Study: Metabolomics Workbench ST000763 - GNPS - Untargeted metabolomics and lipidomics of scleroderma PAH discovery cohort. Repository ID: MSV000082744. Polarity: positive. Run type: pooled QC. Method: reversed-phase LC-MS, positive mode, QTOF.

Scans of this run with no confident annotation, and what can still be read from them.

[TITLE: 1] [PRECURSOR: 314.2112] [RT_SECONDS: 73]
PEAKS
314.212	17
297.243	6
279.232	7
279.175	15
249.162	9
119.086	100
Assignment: Neutral losses: H2O + NH3 to 279.175. Formula candidates: C20H28NO2+ (49% of fragment height). Top candidate: [M+H]+ of C20H27NO2. Under C20H28NO2+: main product ions: 279.175 C20H23O+, 119.086 C9H11+. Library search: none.

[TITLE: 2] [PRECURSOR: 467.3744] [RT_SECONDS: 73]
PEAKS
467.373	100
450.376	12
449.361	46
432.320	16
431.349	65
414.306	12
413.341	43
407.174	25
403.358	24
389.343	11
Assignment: Composition C28H51O5+; not identified further.

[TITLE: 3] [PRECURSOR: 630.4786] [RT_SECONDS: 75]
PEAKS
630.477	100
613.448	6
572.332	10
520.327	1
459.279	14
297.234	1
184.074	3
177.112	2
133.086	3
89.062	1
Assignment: Ion C31H68NO11+, likely [M+NH4]+ of C31H64O11; structure open. Estimated probability 0.73.
Chance of each structure for C31H64O11 [M+NH4]+: CCCCCCCCCCCOCCOCCOCCOCCOCCOCCOCCOCCOCCOCCO 0.48; CCCCCC(CCCCC)OCCOCCOCCOCCOCCOCCOCCOCCOCCOCCO 0.03; not listed 0.49
Fragment ions: 133.086 C6H13O3+; 177.112 C8H17O4+; 184.074 C9H12O4+•; 459.279 C20H43O11+ (loss of C11H25N); 630.477 C31H68NO11+ (precursor)

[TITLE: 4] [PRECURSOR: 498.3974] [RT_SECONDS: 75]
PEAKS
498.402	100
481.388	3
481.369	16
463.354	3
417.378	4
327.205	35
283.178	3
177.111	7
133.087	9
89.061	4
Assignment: Tentative composition C25H56NO8+. This scan alone may not settle the call.

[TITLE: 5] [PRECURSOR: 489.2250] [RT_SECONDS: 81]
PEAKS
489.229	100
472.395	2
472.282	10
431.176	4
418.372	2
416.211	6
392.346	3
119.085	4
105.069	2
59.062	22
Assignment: By mass alone: 119.085 C9H11+, 105.069 C8H9+. No formula scored well. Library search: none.

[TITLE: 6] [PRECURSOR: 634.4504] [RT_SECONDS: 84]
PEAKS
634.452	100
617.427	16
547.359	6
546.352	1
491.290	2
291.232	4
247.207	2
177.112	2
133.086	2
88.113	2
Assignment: Tentatively Nonoxynol-9, CCCCCCCCCc1ccc(OCCOCCOCCOCCOCCOCCOCCOCCOCCO)cc1 (C33H60O10, [M+NH4]+). Estimated probability 0.64.
Chance of each structure for C33H60O10 [M+NH4]+: Nonoxynol-9, CCCCCCCCCc1ccc(OCCOCCOCCOCCOCCOCCOCCOCCOCCO)cc1 0.64; CCC(C)CCC(CC)c1ccc(OCCOCCOCCOCCOCCOCCOCCOCCOCCO)cc1 0.07; CCC(C)CC(C)(CC)c1ccc(OCCOCCOCCOCCOCCOCCOCCOCCOCCO)cc1 0.06; CCCCCCC(C)(C)c1ccc(OCCOCCOCCOCCOCCOCCOCCOCCOCCO)cc1 0.04; not listed 0.19
Fragment ions: 133.086 C6H13O3+; 177.112 C8H17O4+; 291.232 C19H31O2+; 617.427 C33H61O10+ (loss of NH3); 634.452 C33H64NO10+ (precursor)

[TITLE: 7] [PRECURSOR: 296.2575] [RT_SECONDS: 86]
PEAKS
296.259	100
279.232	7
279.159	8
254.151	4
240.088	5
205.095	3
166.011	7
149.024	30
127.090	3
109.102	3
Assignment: Composition C18H34NO2+; not identified further. This scan alone may not settle the call.

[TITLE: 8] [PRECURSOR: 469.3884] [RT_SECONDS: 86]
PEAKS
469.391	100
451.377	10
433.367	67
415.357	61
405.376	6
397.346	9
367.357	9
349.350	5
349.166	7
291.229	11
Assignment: Ion C28H53O5+, likely [M+H]+ of C28H52O5; structure open. Estimated probability 0.87.
Fragment ions: 367.357 C24H47O2+ (loss of C4H6O3); 397.346 C28H45O+ (loss of H8O4); 415.357 C28H47O2+ (loss of 3 H2O); 433.367 C28H49O3+ (loss of 2 H2O); 451.377 C28H51O4+ (loss of H2O); 469.391 C28H53O5+ (precursor)

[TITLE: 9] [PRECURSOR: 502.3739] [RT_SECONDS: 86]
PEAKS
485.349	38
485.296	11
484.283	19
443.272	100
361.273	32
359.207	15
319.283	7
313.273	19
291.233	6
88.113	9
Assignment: Tentative composition C27H52NO7+.

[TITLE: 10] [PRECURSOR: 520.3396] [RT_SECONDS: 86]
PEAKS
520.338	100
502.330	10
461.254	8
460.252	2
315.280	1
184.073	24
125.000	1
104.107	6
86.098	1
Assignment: Tentatively the lipid LPC 18:2 (C26H50NO7P, [M+H]+). Estimated probability 0.57.
Fragment ions: 104.107 C5H14NO+; 125.000 C2H6O4P+; 184.073 C5H15NO4P+; 502.330 C26H49NO6P+ (loss of H2O); 520.338 C26H51NO7P+ (precursor)

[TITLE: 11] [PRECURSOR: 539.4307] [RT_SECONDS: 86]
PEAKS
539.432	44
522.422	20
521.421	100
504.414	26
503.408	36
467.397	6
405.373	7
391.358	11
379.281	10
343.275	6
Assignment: Neutral losses: H2O to 521.421, 2 H2O to 503.408. No formula scored well. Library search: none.

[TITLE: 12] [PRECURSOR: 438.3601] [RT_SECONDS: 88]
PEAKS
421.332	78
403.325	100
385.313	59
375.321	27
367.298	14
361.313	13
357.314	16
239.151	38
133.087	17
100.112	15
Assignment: Composition C26H48NO4+; not identified further.

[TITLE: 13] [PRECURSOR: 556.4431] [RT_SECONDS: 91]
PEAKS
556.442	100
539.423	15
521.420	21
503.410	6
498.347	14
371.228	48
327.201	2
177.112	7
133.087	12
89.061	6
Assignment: [M+NH4]+ of C28H58O9; a weak lead is Octaethylene glycol monododecyl ether, CCCCCCCCCCCCOCCOCCOCCOCCOCCOCCOCCOCCO or something close to it. Likely class: Organooxygen compounds. Estimated probability 0.60.
Chance of each structure for C28H58O9 [M+NH4]+: Octaethylene glycol monododecyl ether, CCCCCCCCCCCCOCCOCCOCCOCCOCCOCCOCCOCCO 0.60; CCCCCCCCCCC(C)OCCOCCOCCOCCOCCOCCOCCOCCO (in silico) 0.03; not listed 0.37
Fragment ions: 133.087 C6H13O3+; 177.112 C8H17O4+; 327.201 C14H31O8+; 371.228 C16H35O9+ (loss of C12H27N); 556.442 C28H62NO9+ (precursor)

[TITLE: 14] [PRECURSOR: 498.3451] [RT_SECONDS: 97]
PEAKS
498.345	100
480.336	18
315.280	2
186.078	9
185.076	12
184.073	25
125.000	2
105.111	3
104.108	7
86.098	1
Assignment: Neutral losses: H2O to 480.336. By mass alone: 104.108 C5H14NO+. Possible markers: 104.108 (choline). No formula scored well. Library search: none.

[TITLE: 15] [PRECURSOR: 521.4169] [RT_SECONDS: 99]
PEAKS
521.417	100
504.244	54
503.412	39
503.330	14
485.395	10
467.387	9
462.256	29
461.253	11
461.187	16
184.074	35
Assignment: Neutral losses: 2 H2O to 485.395, 3 H2O to 467.387. No formula scored well. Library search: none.

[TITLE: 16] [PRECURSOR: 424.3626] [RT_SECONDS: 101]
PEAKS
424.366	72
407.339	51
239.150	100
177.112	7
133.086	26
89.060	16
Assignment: Likely Laureth-5, CCCCCCCCCCCCOCCOCCOCCOCCOCCO or a close isomer (C22H46O6, [M+NH4]+). Likely class: Organooxygen compounds. Estimated probability 0.78.
Chance of each structure for C22H46O6 [M+NH4]+: Laureth-5, CCCCCCCCCCCCOCCOCCOCCOCCOCCO 0.78; CCCCCCCCCCC(C)OCCOCCOCCOCCOCCO 0.04; not listed 0.18
Fragment ions: 239.150 C10H23O6+ (loss of C12H27N); 407.339 C22H47O6+ (loss of NH3); 424.366 C22H50NO6+ (precursor)

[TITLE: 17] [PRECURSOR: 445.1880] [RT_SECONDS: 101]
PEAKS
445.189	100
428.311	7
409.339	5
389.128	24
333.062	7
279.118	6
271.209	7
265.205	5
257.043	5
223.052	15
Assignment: No formula scored well. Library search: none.

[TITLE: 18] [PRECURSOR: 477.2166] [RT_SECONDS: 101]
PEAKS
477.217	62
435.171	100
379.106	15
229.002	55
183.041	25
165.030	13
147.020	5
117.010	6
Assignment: Tentative composition C22H39O7P2+. Estimated probability 0.74.
Fragment ions: 229.002 C5H11O6P2+; 379.106 C15H25O7P2+ (loss of C7H14); 435.171 C19H33O7P2+ (loss of C3H6); 477.217 C22H39O7P2+ (precursor)

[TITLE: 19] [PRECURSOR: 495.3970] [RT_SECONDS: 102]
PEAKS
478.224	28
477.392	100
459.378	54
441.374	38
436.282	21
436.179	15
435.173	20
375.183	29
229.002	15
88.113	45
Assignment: Neutral losses: 2 H2O to 459.378. No formula scored well. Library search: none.

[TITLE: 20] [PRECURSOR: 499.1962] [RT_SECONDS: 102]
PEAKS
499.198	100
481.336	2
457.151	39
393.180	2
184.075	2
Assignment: Tentative composition C22H38NaO7P2+. Another ion of the same compound would help confirm this. Estimated probability 0.67.
Fragment ions: 457.151 C19H32NaO7P2+ (loss of C3H6); 499.198 C22H38NaO7P2+ (precursor)

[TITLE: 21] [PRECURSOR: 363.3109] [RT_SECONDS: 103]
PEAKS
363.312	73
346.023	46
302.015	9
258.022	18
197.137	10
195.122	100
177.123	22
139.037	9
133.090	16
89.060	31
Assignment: [M+H]+ of C20H42O5; a weak lead is 3,6,9,12-Tetraoxatetracosan-1-ol, CCCCCCCCCCCCOCCOCCOCCOCCO or something close to it. Estimated probability 0.52.
Chance of each structure for C20H42O5 [M+H]+: 3,6,9,12-Tetraoxatetracosan-1-ol, CCCCCCCCCCCCOCCOCCOCCOCCO 0.44; not listed 0.56
Fragment ions: 195.122 C8H19O5+ (loss of C12H24); 363.312 C20H43O5+ (precursor)

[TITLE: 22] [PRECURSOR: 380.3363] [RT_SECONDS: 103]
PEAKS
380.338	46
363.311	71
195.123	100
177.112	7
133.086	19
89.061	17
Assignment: Likely 3,6,9,12-Tetraoxatetracosan-1-ol, CCCCCCCCCCCCOCCOCCOCCOCCO or a close isomer (C20H42O5, [M+NH4]+). Estimated probability 0.79.
Chance of each structure for C20H42O5 [M+NH4]+: 3,6,9,12-Tetraoxatetracosan-1-ol, CCCCCCCCCCCCOCCOCCOCCOCCO 0.79; 2-[2-[2-[2-(3-methylundecoxy)ethoxy]ethoxy]ethoxy]ethanol, CCCCCCCCC(C)CCOCCOCCOCCOCCO 0.04; not listed 0.17
Fragment ions: 195.123 C8H19O5+ (loss of C12H27N); 363.311 C20H43O5+ (loss of NH3); 380.338 C20H46NO5+ (precursor)

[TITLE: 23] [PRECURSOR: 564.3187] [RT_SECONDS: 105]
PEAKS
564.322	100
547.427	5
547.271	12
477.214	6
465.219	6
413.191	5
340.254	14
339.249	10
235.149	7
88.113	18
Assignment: By mass alone: 88.113 C5H14N+. No formula scored well. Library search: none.

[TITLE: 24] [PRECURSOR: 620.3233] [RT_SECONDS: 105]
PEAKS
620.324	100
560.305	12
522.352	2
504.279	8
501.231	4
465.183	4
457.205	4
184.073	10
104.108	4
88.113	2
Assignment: Neutral losses: C2H4O2 to 560.305. By mass alone: 104.108 C5H14NO+. Possible markers: 104.108 (choline). No formula scored well. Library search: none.

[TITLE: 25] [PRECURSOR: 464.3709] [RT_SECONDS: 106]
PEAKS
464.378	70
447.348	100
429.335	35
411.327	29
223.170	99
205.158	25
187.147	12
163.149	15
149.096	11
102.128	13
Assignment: Neutral losses: H2O + NH3 to 429.335. By mass alone: 163.149 C12H19+, 102.128 C6H16N+. Formula candidates: C28H50NO4+ (76% of fragment height). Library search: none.

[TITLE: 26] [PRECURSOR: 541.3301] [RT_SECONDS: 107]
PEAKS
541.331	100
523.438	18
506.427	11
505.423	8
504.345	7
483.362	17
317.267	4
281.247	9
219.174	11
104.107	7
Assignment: By mass alone: 104.107 C5H14NO+. Possible markers: 104.107 (choline). No formula scored well. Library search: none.

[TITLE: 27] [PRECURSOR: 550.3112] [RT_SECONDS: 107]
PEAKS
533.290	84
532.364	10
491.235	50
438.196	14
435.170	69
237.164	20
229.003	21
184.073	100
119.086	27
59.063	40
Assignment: By mass alone: 119.086 C9H11+. No formula scored well. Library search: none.

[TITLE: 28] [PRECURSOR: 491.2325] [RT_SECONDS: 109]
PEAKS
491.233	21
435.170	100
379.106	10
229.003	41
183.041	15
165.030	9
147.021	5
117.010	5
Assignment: Tentative composition C23H41O7P2+. Estimated probability 0.59.
Fragment ions: 147.021 C5H8O3P+; 165.030 C5H10O4P+; 229.003 C5H11O6P2+; 379.106 C15H25O7P2+ (loss of C8H16); 435.170 C19H33O7P2+ (loss of C4H8); 491.233 C23H41O7P2+ (precursor)

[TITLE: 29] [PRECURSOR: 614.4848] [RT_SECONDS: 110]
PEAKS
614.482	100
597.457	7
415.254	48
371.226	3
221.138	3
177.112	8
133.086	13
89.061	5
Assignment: Ion C31H68NO10+, likely [M+NH4]+ of C31H64O10; structure open. Estimated probability 0.85.
Chance of each structure for C31H64O10 [M+NH4]+: CCCCCCCCCCCCCOCCOCCOCCOCCOCCOCCOCCOCCOCCO 0.05; CCCCCCCC(CCCCC)OCCOCCOCCOCCOCCOCCOCCOCCOCCO 0.05; CCCCCCCCCCCC(C)OCCOCCOCCOCCOCCOCCOCCOCCOCCO (in silico) 0.03; not listed 0.87
Fragment ions: 133.086 C6H13O3+; 177.112 C8H17O4+; 221.138 C10H21O5+; 371.226 C16H35O9+; 415.254 C18H39O10+ (loss of C13H29N); 597.457 C31H65O10+ (loss of NH3); 614.482 C31H68NO10+ (precursor)

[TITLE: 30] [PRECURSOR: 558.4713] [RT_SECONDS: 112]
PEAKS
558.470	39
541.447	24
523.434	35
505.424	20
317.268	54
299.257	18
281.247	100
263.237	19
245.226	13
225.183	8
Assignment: Tentative composition C32H64NO6+. Estimated probability 0.89.
Fragment ions: 245.226 C18H29+; 263.237 C18H31O+; 281.247 C18H33O2+; 299.257 C18H35O3+; 317.268 C18H37O4+; 505.424 C32H57O4+ (loss of 2 H2O + NH3); 523.434 C32H59O5+ (loss of H2O + NH3); 541.447 C32H61O6+ (loss of NH3); 558.470 C32H64NO6+ (precursor)
